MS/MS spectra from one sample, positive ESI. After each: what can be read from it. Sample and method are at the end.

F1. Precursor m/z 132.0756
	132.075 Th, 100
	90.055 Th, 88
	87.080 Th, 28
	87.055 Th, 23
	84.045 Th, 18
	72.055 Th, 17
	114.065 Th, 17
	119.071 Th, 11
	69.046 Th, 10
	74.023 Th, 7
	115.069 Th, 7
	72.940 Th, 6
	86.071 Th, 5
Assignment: Precursor loses H2O to 114.065, C2H4O2 to 72.055. Main product ions: 114.065 C4H8N3O+, 90.055 C3H8NO2+, 87.055 C3H7N2O+. Likely Creatine, CN(CC(=O)O)C(=N)N (C4H9N3O2, [M+H]+). Class: Carboxylic acids and derivatives. Eluted at 0.3 min.
Candidates for C4H9N3O2 [M+H]+, with the chance of each: 0.81 Creatine, CN(CC(=O)O)C(=N)N; 0.19 none of these

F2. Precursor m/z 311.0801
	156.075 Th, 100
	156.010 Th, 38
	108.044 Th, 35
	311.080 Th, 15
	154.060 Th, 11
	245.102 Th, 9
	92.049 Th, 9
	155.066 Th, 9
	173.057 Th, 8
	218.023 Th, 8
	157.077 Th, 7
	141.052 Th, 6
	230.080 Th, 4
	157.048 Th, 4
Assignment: Assigned ions: 156.075 C6H10N3O2+, 156.010 C6H6NO2S+, 108.044 C6H6NO+. Likely Sulfadimethoxine, COc1cc(NS(=O)(=O)c2ccc(N)cc2)nc(OC)n1 (C12H14N4O4S, [M+H]+). Class: Benzene and substituted derivatives. Eluted at 3.9 min.
Candidates for C12H14N4O4S [M+H]+, with the chance of each: 0.79 Sulfadimethoxine, COc1cc(NS(=O)(=O)c2ccc(N)cc2)nc(OC)n1; 0.09 sulphamoprine, COc1cc(OC)nc(NS(=O)(=O)c2ccc(N)cc2)n1; 0.05 Sulfadoxine, COc1ncnc(NS(=O)(=O)c2ccc(N)cc2)c1OC; 0.07 none of these

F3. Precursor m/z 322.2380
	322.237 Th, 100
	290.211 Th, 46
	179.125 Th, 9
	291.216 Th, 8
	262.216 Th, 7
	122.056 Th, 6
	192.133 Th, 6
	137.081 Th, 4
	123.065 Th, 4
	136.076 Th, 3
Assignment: Precursor loses CH4O to 290.211, C2H4O2 to 262.216. Peaks explained: 290.211 C18H28NO2+, 262.216 C17H28NO+, 136.076 C8H10NO+. Tentatively methyl 12-(5-hydroxy-6-methyl-2-pyridinyl)dodecanoate, COC(=O)CCCCCCCCCCCc1ccc(O)c(C)n1 or a related isomer (C19H31NO3, [M+H]+). Eluted at 4.8 min.
Candidates for C19H31NO3 [M+H]+, with the chance of each: 0.27 methyl 12-(5-hydroxy-6-methyl-2-pyridinyl)dodecanoate, COC(=O)CCCCCCCCCCCc1ccc(O)c(C)n1; 0.73 none of these

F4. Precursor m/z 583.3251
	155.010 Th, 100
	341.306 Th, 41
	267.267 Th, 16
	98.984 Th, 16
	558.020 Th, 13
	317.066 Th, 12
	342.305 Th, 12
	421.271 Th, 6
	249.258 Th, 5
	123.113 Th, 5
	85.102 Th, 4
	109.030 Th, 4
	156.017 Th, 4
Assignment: Fragment formulas: 267.267 C18H35O+, 155.010 C3H8O5P+. Probably LPI 18:0, C27H53O12P, as [M+H-H2O]+. Eluted at 7.0 min.

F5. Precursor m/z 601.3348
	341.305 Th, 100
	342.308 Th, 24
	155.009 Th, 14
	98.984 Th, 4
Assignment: Probably LPI 18:0, C27H53O12P, as [M+H]+. Eluted at 7.0 min.

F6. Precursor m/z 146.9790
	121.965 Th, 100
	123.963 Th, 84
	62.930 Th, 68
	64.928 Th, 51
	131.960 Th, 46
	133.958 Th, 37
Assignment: Likely inorganic or metal-containing ion. Eluted at 7.2 min.

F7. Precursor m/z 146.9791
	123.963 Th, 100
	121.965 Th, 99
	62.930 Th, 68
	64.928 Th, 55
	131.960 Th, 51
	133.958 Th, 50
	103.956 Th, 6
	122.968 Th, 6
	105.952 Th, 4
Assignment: Likely inorganic or metal-containing ion. Eluted at 7.7 min.

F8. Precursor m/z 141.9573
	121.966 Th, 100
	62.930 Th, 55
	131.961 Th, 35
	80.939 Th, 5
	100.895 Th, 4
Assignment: Likely inorganic or metal-containing ion. Eluted at 7.7 min.

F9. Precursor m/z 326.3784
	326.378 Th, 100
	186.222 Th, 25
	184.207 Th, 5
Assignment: Tentatively Didecyl-dimethylammonium, CCCCCCCCCC[N+](C)(C)CCCCCCCCCC or a related isomer (C22H48N, [M]+). Class: Organonitrogen compounds. A better scan would help confirm this. Eluted at 7.8 min.
Candidates for C22H48N [M]+, with the chance of each: 0.61 Didecyl-dimethylammonium, CCCCCCCCCC[N+](C)(C)CCCCCCCCCC; 0.39 none of these

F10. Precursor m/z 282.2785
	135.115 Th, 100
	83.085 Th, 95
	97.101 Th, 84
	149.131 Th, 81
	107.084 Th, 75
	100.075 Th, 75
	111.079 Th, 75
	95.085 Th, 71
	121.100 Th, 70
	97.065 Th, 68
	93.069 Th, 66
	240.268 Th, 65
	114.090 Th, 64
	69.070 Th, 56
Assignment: Precursor loses C2H2O to 240.268. A weak lead: FA 18:1 amide, C18H35NO, [M+H]+. Eluted at 8.0 min.

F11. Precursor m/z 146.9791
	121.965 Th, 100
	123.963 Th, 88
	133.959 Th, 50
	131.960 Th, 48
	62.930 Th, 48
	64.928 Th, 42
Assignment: Likely inorganic or metal-containing ion. Eluted at 8.2 min.

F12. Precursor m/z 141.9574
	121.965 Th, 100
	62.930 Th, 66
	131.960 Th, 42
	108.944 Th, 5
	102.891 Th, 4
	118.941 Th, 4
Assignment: Likely inorganic or metal-containing ion. Eluted at 8.2 min.

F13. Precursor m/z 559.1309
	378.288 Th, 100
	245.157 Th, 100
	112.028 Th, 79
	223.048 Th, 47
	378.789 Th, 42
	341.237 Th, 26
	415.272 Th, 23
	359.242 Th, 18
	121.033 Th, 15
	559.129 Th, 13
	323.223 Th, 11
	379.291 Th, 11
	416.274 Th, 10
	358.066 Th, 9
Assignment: Likely siloxane background ion. A better scan would help confirm this. Eluted at 8.6 min.

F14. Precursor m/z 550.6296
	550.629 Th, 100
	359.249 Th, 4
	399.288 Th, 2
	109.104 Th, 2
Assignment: Ion formula probably C38H80N+. Eluted at 8.6 min.

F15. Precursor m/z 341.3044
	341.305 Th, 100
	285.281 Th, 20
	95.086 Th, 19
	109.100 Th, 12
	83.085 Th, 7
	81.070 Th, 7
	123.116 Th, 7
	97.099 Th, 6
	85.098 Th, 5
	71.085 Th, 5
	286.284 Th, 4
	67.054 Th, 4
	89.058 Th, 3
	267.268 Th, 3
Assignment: Composition C21H41O3+; not identified further. Class: Glycerolipids. Eluted at 8.7 min.

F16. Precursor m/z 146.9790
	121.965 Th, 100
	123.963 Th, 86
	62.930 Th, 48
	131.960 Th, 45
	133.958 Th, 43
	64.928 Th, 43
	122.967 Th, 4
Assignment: Likely inorganic or metal-containing ion. Eluted at 8.7 min.

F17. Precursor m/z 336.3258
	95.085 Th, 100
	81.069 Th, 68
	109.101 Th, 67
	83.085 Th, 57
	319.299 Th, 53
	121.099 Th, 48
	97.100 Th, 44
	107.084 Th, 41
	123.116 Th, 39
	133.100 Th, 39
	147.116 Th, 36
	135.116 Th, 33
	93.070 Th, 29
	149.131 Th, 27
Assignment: Precursor loses NH3 to 319.299. Main product ions: 319.299 C22H39O+, 109.101 C8H13+, 97.100 C7H13+, 95.085 C7H11+, 83.085 C6H11+, 81.069 C6H9+. Composition C22H42NO+; not identified further. Eluted at 8.8 min.

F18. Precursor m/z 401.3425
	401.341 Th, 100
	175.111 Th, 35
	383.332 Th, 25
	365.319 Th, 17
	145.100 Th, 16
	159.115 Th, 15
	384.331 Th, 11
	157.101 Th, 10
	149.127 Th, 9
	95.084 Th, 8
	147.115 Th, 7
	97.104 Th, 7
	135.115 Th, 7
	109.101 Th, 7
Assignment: Precursor loses H2O to 383.332, 2 H2O to 365.319. Ion C27H45O2+, likely [M+H]+ of C27H44O2; structure open. Eluted at 9.0 min.

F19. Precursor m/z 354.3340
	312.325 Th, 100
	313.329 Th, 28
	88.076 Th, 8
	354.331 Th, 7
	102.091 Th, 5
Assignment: Ion C22H44NO2+, likely [M+H]+ of C22H43NO2; structure open. Eluted at 9.2 min.

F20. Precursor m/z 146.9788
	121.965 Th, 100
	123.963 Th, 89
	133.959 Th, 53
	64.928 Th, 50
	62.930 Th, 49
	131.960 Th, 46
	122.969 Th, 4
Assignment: Likely inorganic or metal-containing ion. Eluted at 9.3 min.

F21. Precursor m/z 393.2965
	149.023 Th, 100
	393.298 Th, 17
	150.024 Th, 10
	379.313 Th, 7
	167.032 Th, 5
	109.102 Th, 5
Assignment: Ion C22H42NaO4+, likely [M+Na]+ of C22H42O4; structure open. Eluted at 9.3 min.

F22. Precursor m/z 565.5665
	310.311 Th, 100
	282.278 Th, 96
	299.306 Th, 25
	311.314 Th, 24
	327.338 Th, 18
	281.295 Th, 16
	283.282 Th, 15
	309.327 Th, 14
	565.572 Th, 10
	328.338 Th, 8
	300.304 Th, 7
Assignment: Fragment formulas: 310.311 C20H40NO+, 282.278 C18H36NO+. Likely N-[2-(hexadecanoylamino)ethyl]octadecanamide, CCCCCCCCCCCCCCCCCC(=O)NCCNC(=O)CCCCCCCCCCCCCCC or a close isomer (C36H72N2O2, [M+H]+). Class: Fatty Acyls. Eluted at 9.4 min.
Candidates for C36H72N2O2 [M+H]+, with the chance of each: 0.73 N-[2-(hexadecanoylamino)ethyl]octadecanamide, CCCCCCCCCCCCCCCCCC(=O)NCCNC(=O)CCCCCCCCCCCCCCC; 0.27 none of these

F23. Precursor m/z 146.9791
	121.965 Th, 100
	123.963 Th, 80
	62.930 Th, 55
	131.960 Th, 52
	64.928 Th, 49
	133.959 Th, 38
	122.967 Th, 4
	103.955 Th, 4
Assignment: Likely inorganic or metal-containing ion. Eluted at 9.7 min.

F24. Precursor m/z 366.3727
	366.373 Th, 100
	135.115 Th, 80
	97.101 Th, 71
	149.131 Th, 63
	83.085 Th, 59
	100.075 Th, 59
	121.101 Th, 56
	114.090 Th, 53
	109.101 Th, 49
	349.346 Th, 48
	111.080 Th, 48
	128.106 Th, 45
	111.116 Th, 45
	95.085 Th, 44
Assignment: A weak lead: FA 24:1 amide, C24H47NO, [M+H]+. Eluted at 9.8 min.

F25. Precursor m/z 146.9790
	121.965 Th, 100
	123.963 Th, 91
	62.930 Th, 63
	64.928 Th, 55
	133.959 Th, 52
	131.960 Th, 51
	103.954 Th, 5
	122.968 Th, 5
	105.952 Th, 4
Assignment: Likely inorganic or metal-containing ion. Eluted at 10.2 min.

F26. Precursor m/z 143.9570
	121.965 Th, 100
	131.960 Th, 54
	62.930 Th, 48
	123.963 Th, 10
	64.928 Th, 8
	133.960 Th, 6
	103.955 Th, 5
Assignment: Likely inorganic or metal-containing ion. Eluted at 10.5 min.

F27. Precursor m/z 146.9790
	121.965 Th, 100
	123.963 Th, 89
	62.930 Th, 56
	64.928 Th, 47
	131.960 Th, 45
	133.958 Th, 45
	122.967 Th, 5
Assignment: Likely inorganic or metal-containing ion. Eluted at 10.8 min.

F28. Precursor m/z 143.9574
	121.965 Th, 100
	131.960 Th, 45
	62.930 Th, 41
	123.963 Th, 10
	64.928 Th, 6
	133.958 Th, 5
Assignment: Likely inorganic or metal-containing ion. Eluted at 11.1 min.

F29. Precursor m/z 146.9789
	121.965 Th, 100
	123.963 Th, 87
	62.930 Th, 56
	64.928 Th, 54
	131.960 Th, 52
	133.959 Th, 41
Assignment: Likely inorganic or metal-containing ion. Eluted at 11.3 min.

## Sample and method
Organism or sample type: Mus musculus
Acquired on: impact
Study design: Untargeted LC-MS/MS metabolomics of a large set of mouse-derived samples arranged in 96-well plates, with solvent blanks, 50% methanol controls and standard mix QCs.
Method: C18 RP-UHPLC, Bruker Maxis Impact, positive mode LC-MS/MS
